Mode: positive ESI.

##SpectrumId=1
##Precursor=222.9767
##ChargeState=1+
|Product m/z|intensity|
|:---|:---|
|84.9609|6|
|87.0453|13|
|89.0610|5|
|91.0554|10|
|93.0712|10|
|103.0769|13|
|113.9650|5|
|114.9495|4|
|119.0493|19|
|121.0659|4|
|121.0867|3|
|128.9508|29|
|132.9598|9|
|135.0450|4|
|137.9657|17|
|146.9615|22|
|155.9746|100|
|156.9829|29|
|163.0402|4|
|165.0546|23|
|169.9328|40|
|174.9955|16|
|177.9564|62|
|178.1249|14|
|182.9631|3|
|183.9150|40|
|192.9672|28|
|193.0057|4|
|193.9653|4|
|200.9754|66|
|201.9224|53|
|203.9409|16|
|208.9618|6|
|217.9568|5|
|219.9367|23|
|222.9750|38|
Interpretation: Likely inorganic or metal-containing ion. (p = 0.80). Retention 0.4 min.

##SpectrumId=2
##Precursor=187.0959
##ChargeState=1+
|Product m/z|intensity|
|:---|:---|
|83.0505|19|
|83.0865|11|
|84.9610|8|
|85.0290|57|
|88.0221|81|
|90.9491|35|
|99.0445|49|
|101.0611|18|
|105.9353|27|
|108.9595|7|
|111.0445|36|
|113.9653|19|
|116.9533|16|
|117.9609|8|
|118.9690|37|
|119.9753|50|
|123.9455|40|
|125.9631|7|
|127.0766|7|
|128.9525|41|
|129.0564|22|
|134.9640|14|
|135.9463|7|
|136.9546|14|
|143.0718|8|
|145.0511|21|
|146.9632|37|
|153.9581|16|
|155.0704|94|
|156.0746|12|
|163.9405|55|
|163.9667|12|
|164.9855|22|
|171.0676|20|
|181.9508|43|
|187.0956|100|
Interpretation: Mass differences fit CH4O to 155.0704. Low-mass fragments fit 143.0718 C7H11O3+, 101.0611 C5H9O2+, 85.0290 C4H5O2+, 83.0865 C6H11+, 83.0505 C5H7O+. Formula: undetermined. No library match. Retention 0.4 min.

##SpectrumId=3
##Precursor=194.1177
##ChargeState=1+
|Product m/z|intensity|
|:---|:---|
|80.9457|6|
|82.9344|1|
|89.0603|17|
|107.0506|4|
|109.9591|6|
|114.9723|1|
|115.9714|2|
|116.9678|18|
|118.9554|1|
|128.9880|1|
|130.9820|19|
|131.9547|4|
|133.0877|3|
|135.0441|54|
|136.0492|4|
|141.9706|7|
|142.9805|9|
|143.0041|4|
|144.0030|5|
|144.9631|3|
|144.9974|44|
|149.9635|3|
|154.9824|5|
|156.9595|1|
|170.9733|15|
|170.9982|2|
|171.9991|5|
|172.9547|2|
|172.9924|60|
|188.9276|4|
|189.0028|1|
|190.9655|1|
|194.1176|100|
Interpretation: Ion formula probably C11H16NO2+. Retention 0.5 min.

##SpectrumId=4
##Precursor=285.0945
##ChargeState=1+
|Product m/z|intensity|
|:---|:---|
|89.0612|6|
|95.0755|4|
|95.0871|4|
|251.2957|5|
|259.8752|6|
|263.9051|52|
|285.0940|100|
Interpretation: Ion formula probably C11H18NaO7+. Another ion of the same compound would help confirm this. Retention 0.5 min.

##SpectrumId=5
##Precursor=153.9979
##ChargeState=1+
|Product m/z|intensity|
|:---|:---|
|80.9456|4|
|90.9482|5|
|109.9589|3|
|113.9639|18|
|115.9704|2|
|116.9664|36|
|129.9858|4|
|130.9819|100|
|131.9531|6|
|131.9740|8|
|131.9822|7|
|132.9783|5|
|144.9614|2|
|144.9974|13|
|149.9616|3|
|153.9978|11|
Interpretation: Likely inorganic or metal-containing ion. (p = 0.80). Retention 0.5 min.

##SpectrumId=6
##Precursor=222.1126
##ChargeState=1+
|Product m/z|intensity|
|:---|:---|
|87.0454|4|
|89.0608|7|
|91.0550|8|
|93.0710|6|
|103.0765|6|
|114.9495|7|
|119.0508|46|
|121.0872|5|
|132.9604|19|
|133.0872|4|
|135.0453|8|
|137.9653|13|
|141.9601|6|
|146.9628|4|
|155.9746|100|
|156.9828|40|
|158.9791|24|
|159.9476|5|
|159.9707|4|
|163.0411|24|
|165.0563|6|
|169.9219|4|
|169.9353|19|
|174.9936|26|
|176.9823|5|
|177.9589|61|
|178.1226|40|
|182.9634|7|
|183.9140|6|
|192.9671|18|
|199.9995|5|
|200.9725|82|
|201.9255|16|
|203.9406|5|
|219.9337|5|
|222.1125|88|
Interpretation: The ion is C12H16NO3+. A better scan would help confirm this. Some main peaks are unassigned, so the spectrum may be mixed. Retention 0.5 min.

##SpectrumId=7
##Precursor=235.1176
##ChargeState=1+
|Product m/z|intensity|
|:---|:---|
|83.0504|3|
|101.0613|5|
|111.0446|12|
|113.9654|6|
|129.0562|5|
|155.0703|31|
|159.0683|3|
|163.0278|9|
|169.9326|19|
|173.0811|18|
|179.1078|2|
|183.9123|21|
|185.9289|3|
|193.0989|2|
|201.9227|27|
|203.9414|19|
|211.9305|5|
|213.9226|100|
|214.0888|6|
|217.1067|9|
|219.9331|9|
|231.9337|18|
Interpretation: Ion C10H19O6+, likely [M+H]+ of C10H18O6; structure open. Some main peaks are unassigned, so the spectrum may be mixed. Retention 0.6 min.

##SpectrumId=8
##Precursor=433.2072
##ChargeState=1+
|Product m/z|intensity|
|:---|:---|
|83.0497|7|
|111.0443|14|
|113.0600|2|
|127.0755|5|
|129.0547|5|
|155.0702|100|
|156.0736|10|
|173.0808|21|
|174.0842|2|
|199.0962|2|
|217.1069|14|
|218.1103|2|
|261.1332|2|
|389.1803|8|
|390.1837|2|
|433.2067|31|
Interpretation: Tentatively 1,4,7,14,17,20-hexaoxacyclohexacosane-8,13,21,26-tetrone, O=C1CCCCC(=O)OCCOCCOC(=O)CCCCC(=O)OCCOCCO1 (C20H32O10, [M+H]+). Class: Carboxylic acids and derivatives. (p = 0.67). Retention 0.6 min.
Peak formulas, by exact mass: 83.0497: C5H7O+; 111.0443: C6H7O2+; 127.0755: C7H11O2+; 129.0547: C6H9O3+; 155.0702: C8H11O3+; 173.0808: C8H13O4+; 217.1069: C10H17O5+; 389.1803: C18H29O9+ loss of C2H4O; 433.2067: C20H33O10+ (precursor)
Possible structures for C20H32O10 [M+H]+ (probability): 1,4,7,14,17,20-hexaoxacyclohexacosane-8,13,21,26-tetrone, O=C1CCCCC(=O)OCCOCCOC(=O)CCCCC(=O)OCCOCCO1, p=67%; none of these, p=33%

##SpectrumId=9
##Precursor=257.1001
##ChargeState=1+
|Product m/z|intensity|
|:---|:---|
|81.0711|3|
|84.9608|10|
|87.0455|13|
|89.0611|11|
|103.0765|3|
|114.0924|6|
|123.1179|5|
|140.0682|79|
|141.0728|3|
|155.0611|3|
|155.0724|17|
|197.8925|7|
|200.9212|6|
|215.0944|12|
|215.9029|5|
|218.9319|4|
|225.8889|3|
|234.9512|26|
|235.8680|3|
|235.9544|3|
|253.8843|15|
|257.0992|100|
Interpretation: The ion is C10H18NaO6+. Another ion of the same compound would help confirm this. Retention 0.7 min.

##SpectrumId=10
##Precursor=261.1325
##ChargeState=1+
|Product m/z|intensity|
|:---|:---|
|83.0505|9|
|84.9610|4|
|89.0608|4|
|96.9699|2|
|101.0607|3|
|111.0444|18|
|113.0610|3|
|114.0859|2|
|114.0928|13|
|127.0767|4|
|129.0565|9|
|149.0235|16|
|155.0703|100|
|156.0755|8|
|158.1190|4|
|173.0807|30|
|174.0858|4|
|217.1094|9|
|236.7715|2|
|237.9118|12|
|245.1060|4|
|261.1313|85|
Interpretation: Probably not a sample metabolite as such: magnesium adduct ion, MgC12H19N3O2+. (p = 0.65). Retention 0.7 min.

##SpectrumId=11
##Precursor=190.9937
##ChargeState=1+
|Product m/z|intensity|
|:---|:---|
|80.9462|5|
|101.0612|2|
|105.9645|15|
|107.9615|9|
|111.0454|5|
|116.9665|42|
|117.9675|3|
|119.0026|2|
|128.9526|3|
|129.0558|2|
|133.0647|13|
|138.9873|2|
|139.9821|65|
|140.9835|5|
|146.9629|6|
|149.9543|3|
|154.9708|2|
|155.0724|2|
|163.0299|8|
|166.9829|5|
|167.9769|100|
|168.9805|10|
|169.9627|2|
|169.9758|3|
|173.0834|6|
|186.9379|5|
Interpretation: Likely inorganic or metal-containing ion. (p = 0.80). Retention 0.7 min.

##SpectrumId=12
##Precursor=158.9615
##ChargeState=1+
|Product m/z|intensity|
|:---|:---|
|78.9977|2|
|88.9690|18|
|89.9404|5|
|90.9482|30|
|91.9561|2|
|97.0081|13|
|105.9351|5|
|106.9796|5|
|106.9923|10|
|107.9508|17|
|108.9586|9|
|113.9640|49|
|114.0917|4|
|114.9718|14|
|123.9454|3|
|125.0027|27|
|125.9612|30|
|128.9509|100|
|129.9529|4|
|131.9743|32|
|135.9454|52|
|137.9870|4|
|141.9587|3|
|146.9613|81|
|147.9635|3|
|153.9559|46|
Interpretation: Likely inorganic or metal-containing ion. (p = 0.80). Retention 0.8 min.

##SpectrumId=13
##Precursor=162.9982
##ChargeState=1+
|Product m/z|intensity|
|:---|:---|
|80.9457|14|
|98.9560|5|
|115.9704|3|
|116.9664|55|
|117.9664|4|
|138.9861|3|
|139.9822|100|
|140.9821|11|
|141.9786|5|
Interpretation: Likely inorganic or metal-containing ion. (p = 0.80). Retention 0.9 min.

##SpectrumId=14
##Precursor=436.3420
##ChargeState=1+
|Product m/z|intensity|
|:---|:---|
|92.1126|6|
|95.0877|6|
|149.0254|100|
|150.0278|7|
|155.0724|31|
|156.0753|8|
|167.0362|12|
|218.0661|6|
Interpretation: Ion formula probably C26H46NO4+. A better scan would help confirm this. (p = 0.75). Retention 0.9 min.
Peak formulas, by exact mass: 149.0254: C8H5O3+; 155.0724: C8H11O3+; 167.0362: C8H7O4+
Possible structures for C26H42O4 [M+NH4]+ (probability): Dinonyl phthalate, CCCCCCCCCOC(=O)c1ccccc1C(=O)OCCCCCCCCC, p=7%; bis(2-ethylheptyl) benzene-1,2-dicarboxylate, CCCCCC(CC)COC(=O)c1ccccc1C(=O)OCC(CC)CCCCC, p=4%; Di(2,6-dimethyl-4-heptyl) phthalate, CC(C)CC(CC(C)C)OC(=O)c1ccccc1C(=O)OC(CC(C)C)CC(C)C, p=3%; dinonan-2-yl benzene-1,3-dicarboxylate, CCCCCCCC(C)OC(=O)c1cccc(C(=O)OC(C)CCCCCCC)c1, p=3%; none of these, p=83%

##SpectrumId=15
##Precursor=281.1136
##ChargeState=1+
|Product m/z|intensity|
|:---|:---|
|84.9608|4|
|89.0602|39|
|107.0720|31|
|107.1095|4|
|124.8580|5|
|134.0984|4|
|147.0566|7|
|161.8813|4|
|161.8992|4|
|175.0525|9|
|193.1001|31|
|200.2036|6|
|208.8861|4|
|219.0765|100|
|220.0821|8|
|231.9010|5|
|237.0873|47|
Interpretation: Ion formula probably C13H17N2O5+. A better scan would help confirm this. (p = 0.67). Retention 0.9 min.
Peak formulas, by exact mass: 89.0602: C4H9O2+; 107.0720: C4H11O3+; 134.0984: C9H12N+; 147.0566: C8H7N2O+; 175.0525: C9H7N2O2+; 219.0765: C11H11N2O3+ loss of C2H6O2; 237.0873: C11H13N2O4+ loss of C2H4O
Possible structures for C13H18N2O6 [M+H-H2O]+ (probability): Cc1ccc(NC(=O)OCCO)cc1NC(=O)OCCO, p=16%; none of these, p=84%

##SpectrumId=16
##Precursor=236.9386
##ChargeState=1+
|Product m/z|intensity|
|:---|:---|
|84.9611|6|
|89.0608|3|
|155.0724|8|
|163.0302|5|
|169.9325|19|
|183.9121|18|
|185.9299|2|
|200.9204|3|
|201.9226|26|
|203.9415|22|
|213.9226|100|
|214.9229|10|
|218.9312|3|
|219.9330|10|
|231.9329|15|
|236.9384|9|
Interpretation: Likely inorganic or metal-containing ion. (p = 0.80). Retention 1.0 min.

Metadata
Organism: Homo sapiens
Acquired on: Q Exactive
Study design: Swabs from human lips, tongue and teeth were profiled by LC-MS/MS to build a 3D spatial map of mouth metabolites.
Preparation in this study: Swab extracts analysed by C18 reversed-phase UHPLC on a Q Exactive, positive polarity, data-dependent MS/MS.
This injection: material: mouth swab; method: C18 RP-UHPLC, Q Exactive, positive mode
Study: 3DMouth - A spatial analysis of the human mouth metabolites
